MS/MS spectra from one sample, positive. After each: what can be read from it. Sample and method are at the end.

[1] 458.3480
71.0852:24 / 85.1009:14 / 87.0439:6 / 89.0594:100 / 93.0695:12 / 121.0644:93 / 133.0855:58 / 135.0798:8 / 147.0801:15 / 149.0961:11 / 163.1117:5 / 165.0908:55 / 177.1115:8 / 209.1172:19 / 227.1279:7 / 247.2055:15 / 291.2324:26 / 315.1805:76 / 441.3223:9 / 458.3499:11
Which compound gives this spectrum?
Tentatively CCCCCCCCCc1ccc(OCCOCCOCCOCCOCCO)cc1 or a related isomer (C25H44O6, [M+NH4]+). Class: Benzene and substituted derivatives. RT = 10.7 min.
Assigned peaks: 71.0852: C5H11+; 85.1009: C6H13+; 87.0439: C4H7O2+; 93.0695: C7H9+; 121.0644: C8H9O+; 135.0798: C9H11O+; 147.0801: C10H11O+; 149.0961: C10H13O+; 163.1117: C11H15O+; 165.0908: C10H13O2+; 209.1172: C12H17O3+; 227.1279: C12H19O4+; 247.2055: C17H27O+; 315.1805: C16H27O6+; 441.3223: C25H45O6+ (NH3 lost); 458.3499: C25H48NO6+ precursor
Possible structures for C25H44O6 [M+NH4]+ (probability): CCCCCCC(C)(C)c1ccc(OCCOCCOCCOCCOCCO)cc1: 28%; CCCCCCCCCc1ccc(OCCOCCOCCOCCOCCO)cc1: 14%; other: 58%

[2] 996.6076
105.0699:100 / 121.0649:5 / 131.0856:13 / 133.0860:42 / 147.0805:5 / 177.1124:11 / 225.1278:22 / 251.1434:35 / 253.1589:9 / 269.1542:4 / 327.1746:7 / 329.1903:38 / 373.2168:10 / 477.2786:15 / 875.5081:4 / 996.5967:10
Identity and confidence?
Low-mass fragments fit 133.0860 C6H13O3+, 131.0856 C10H11+, 105.0699 C8H9+. No formula scored well. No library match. RT = 10.7 min

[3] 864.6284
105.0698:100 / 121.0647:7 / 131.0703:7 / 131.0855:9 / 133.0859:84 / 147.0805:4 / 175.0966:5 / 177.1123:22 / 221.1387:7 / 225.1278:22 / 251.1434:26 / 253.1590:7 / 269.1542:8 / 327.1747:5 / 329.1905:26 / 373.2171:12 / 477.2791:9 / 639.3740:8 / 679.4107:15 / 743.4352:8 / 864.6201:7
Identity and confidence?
Likely formula C42H86O16 ([M+NH4]+, ion C42H90NO16+). A better scan would help confirm this. RT = 10.7 min.
Assigned peaks: 105.0698: C8H9+; 121.0647: C8H9O+; 131.0703: C6H11O3+; 131.0855: C10H11+; 133.0859: C6H13O3+; 147.0805: C10H11O+; 175.0966: C8H15O4+; 177.1123: C8H17O4+; 221.1387: C10H21O5+; 225.1278: C16H17O+; 251.1434: C18H19O+; 253.1590: C18H21O+; 269.1542: C18H21O2+; 327.1747: C24H23O+; 329.1905: C24H25O+; 373.2171: C26H29O2+; 679.4107: C30H63O16+; 864.6201: C42H90NO16+ precursor
Possible structures for C42H86O16 [M+NH4]+ (probability): CCCCCCCCCCCCOCCOCCOCCOCCOCCOCCOCCOCCOCCOCCOCCOCCOCCOCCOCCO: 36%; other: 64%

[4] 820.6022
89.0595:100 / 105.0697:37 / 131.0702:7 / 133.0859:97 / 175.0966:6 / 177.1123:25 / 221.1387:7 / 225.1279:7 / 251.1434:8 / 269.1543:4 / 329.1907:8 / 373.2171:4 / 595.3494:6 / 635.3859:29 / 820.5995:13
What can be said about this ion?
Low-mass fragments fit 133.0859 C6H13O3+, 131.0702 C6H11O3+, 105.0697 C8H9+, 89.0595 C4H9O2+. No formula scored well. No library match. RT = 10.7 min

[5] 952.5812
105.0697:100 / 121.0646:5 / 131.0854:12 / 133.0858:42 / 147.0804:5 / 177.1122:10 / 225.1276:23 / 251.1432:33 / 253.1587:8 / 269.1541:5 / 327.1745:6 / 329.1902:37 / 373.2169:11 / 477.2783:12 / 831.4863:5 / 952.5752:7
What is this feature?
Low-mass fragments fit 133.0858 C6H13O3+, 131.0854 C10H11+, 121.0646 C8H9O+, 105.0697 C8H9+. No formula scored well. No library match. RT = 10.7 min

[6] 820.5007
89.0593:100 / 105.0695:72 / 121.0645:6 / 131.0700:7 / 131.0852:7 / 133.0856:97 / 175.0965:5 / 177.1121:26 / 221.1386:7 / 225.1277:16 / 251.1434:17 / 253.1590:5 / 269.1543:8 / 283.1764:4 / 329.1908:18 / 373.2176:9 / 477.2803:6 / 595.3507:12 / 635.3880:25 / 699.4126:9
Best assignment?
Low-mass fragments fit 133.0856 C6H13O3+, 131.0852 C10H11+, 131.0700 C6H11O3+, 121.0645 C8H9O+, 105.0695 C8H9+, 89.0593 C4H9O2+. No formula scored well. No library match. RT = 10.7 min

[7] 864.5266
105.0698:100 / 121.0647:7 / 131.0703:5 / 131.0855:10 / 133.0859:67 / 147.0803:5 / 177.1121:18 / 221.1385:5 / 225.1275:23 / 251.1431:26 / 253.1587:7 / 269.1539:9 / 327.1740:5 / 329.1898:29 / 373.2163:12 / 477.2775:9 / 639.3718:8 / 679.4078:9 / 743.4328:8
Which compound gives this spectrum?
Low-mass fragments fit 133.0859 C6H13O3+, 131.0855 C10H11+, 121.0647 C8H9O+, 105.0698 C8H9+. No formula scored well. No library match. RT = 10.7 min

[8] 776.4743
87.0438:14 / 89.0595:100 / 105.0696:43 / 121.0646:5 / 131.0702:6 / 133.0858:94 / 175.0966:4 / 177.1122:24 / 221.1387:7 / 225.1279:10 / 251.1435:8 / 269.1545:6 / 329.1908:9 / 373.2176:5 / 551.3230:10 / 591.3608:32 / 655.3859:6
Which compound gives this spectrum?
Low-mass fragments fit 133.0858 C6H13O3+, 131.0702 C6H11O3+, 121.0646 C8H9O+, 105.0696 C8H9+, 89.0595 C4H9O2+, 87.0438 C4H7O2+. No formula scored well. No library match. RT = 10.7 min

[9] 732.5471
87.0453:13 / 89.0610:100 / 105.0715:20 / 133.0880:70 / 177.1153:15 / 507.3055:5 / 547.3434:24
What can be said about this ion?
Best ion formula, uncertain: C36H78NO13+. Another ion of the same compound would help confirm this. RT = 10.7 min

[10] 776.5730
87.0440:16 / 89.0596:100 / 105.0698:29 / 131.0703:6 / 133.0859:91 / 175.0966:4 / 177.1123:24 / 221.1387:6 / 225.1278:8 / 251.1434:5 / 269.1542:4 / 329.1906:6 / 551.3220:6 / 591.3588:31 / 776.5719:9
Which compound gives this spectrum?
Best ion formula, uncertain: C38H82NO14+. RT = 10.7 min.
Assigned peaks: 87.0440: C4H7O2+; 89.0596: C4H9O2+; 105.0698: C8H9+; 131.0703: C6H11O3+; 133.0859: C6H13O3+; 175.0966: C8H15O4+; 177.1123: C8H17O4+; 221.1387: C10H21O5+; 225.1278: C16H17O+; 251.1434: C18H19O+; 269.1542: C18H21O2+; 329.1906: C24H25O+; 591.3588: C26H55O14+; 776.5719: C38H82NO14+ precursor
Possible structures for C38H78O14 [M+NH4]+ (probability): CCCCCCCCCCCCOCCOCCOCCOCCOCCOCCOCCOCCOCCOCCOCCOCCOCCO: 38%; other: 62%

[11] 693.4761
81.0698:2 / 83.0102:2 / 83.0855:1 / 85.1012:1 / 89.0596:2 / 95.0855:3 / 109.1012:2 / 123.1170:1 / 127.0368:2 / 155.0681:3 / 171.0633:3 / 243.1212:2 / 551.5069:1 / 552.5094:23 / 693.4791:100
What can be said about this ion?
Best ion formula, uncertain: C34H70NaO12+. Another ion of the same compound would help confirm this. RT = 10.7 min

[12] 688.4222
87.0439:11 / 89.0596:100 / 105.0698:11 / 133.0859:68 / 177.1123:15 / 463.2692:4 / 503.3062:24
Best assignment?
Low-mass fragments fit 133.0859 C6H13O3+, 105.0698 C8H9+, 89.0596 C4H9O2+, 87.0439 C4H7O2+. No formula scored well. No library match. RT = 10.8 min

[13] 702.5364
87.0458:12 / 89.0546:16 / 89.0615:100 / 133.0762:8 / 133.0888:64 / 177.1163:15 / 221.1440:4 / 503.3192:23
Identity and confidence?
Best ion formula, uncertain: C35H76NO12+. Much of the strong signal is not assigned to this ion. RT = 10.8 min

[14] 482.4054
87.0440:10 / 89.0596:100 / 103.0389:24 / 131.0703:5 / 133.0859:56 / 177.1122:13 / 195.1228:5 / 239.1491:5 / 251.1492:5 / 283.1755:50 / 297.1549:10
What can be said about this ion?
Likely formula C25H52O7 ([M+NH4]+, ion C25H56NO7+). Class: Organooxygen compounds. RT = 10.8 min.
Assigned peaks: 87.0440: C4H7O2+; 103.0389: C4H7O3+; 131.0703: C6H11O3+; 195.1228: C8H19O5+; 239.1491: C10H23O6+; 251.1492: C11H23O6+; 283.1755: C12H27O7+
Possible structures for C25H52O7 [M+NH4]+ (probability): CCCCCCCCCCCCCOCCOCCOCCOCCOCCOCCO: 27%; CCCCCCCCCCCC(C)OCCOCCOCCOCCOCCOCCO (in silico): 8%; other: 65%

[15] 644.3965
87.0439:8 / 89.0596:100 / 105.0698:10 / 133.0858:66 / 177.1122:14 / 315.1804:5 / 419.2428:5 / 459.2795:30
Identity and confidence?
Low-mass fragments fit 133.0858 C6H13O3+, 105.0698 C8H9+, 89.0596 C4H9O2+, 87.0439 C4H7O2+. No formula scored well. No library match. RT = 10.8 min

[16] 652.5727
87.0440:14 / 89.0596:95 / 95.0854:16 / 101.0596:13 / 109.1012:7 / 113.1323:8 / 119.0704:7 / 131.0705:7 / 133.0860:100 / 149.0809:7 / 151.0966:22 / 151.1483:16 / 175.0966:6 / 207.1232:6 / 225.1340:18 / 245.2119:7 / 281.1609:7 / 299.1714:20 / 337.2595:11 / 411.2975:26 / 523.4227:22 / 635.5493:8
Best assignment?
Best ion formula, uncertain: C39H75N2O5+. What was isolated is the M+1 isotope of that ion. RT = 10.8 min

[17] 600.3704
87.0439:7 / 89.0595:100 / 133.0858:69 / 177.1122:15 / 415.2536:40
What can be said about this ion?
Low-mass fragments fit 133.0858 C6H13O3+, 89.0595 C4H9O2+, 87.0439 C4H7O2+. No formula scored well. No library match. RT = 10.8 min

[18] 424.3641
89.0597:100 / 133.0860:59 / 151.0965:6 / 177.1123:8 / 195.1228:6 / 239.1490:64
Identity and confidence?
[M+NH4]+ of C22H46O6; probably Laureth-5, CCCCCCCCCCCCOCCOCCOCCOCCOCCO or a near isomer. Class: Organooxygen compounds. RT = 10.8 min.
Assigned peaks: 151.0965: C6H15O4+; 195.1228: C8H19O5+; 239.1490: C10H23O6+
Possible structures for C22H46O6 [M+NH4]+ (probability): Laureth-5, CCCCCCCCCCCCOCCOCCOCCOCCOCCO: 27%; CCCCCCCCCCC(C)OCCOCCOCCOCCOCCO: 17%; CCCCCCCCCC(CC)OCCOCCOCCOCCOCCO: 9%; CCCCCCCC(CCCC)OCCOCCOCCOCCOCCO: 4%; other: 43%

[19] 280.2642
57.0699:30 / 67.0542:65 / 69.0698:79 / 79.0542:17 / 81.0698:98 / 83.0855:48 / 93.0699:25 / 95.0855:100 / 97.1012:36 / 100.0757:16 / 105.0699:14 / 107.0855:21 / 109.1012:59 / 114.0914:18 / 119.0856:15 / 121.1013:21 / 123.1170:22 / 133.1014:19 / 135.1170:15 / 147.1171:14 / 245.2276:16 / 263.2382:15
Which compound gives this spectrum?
The ion is C18H34NO+. Class: Fatty Acyls. RT = 10.9 min.
Assigned peaks: 57.0699: C4H9+; 67.0542: C5H7+; 69.0698: C5H9+; 79.0542: C6H7+; 81.0698: C6H9+; 83.0855: C6H11+; 93.0699: C7H9+; 95.0855: C7H11+; 97.1012: C7H13+; 100.0757: C5H10NO+; 105.0699: C8H9+; 107.0855: C8H11+; 109.1012: C8H13+; 114.0914: C6H12NO+; 119.0856: C9H11+; 121.1013: C9H13+; 123.1170: C9H15+; 133.1014: C10H13+; 135.1170: C10H15+; 147.1171: C11H15+

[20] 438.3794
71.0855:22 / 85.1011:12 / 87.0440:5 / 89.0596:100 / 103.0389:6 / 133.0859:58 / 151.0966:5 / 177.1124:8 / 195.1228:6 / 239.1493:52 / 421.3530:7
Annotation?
Likely formula C23H48O6 ([M+NH4]+, ion C23H52NO6+). Class: Organooxygen compounds. RT = 10.9 min.
Assigned peaks: 71.0855: C5H11+; 85.1011: C6H13+; 87.0440: C4H7O2+; 103.0389: C4H7O3+; 151.0966: C6H15O4+; 195.1228: C8H19O5+; 239.1493: C10H23O6+; 421.3530: C23H49O6+ (NH3 lost)
Possible structures for C23H48O6 [M+NH4]+ (probability): 2-[2-[2-[2-(2-tridecoxyethoxy)ethoxy]ethoxy]ethoxy]ethanol, CCCCCCCCCCCCCOCCOCCOCCOCCOCCO: 13%; CCCCCCCCCCCC(C)OCCOCCOCCOCCOCCO (in silico): 8%; CCCCCCCC(CCCCC)OCCOCCOCCOCCOCCO: 3%; other: 76%

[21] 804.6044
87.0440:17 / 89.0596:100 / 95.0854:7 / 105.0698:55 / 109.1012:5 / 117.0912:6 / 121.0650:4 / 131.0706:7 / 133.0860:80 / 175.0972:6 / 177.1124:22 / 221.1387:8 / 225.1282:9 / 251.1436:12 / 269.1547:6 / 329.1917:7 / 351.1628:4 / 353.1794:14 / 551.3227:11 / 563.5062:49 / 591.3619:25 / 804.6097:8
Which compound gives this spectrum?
Low-mass fragments fit 133.0860 C6H13O3+, 131.0706 C6H11O3+, 117.0912 C6H13O2+, 105.0698 C8H9+, 95.0854 C7H11+, 89.0596 C4H9O2+, 87.0440 C4H7O2+. No formula scored well. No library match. RT = 10.9 min

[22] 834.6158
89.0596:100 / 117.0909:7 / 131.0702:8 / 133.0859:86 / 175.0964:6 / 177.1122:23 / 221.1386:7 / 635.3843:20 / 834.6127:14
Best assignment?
Likely formula C41H84O15 ([M+NH4]+, ion C41H88NO15+). Class: Organooxygen compounds. A better scan would help confirm this. RT = 10.9 min.
Assigned peaks: 89.0596: C4H9O2+; 117.0909: C6H13O2+; 131.0702: C6H11O3+; 133.0859: C6H13O3+; 175.0964: C8H15O4+; 177.1122: C8H17O4+; 221.1386: C10H21O5+; 635.3843: C28H59O15+; 834.6127: C41H88NO15+ precursor
Possible structures for C41H84O15 [M+NH4]+ (probability): CCCCCCCCCCCCCOCCOCCOCCOCCOCCOCCOCCOCCOCCOCCOCCOCCOCCOCCO: 27%; CC(C)CCCCCCCCCCOCCOCCOCCOCCOCCOCCOCCOCCOCCOCCOCCOCCOCCOCCO: 4%; other: 69%

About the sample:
Organism: Streptomyces coelicolor
Instrument: Orbitrap ID-X
Run details: extract: ethyl acetate; method: Orbitrap ID-X LC-MS/MS
Project: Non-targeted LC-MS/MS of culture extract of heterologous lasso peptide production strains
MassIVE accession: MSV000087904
